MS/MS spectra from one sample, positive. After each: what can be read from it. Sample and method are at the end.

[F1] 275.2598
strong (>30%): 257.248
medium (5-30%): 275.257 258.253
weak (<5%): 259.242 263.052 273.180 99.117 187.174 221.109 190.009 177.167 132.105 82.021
Tentative composition C16H35O3+. Another ion of the same compound would help confirm this. Eluted at 7.4 min.
Peaks: 275.257 C16H35O3+ precursor; 257.248 C16H33O2+ (H2O lost)

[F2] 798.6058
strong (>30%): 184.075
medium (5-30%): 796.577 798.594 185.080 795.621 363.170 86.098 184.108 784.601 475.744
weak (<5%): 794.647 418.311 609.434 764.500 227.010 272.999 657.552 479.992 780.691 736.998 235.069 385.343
Tentative composition C45H85NO8P+. Class: Glycerophospholipids. Eluted at 7.9 min.
Peaks: 86.098 C5H12N+

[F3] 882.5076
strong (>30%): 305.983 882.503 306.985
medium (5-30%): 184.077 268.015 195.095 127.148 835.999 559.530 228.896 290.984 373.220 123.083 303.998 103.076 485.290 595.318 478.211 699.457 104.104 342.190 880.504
By mass alone: 127.148 C9H19+, 123.083 C8H11O+. Eluted at 8.5 min.

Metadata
Organism or sample type: Homo sapiens
MS platform: maXis
Study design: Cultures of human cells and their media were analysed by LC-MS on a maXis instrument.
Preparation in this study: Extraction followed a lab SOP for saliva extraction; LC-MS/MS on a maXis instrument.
Run details: method: maXis; material: cell culture
Title: Human cell cultures
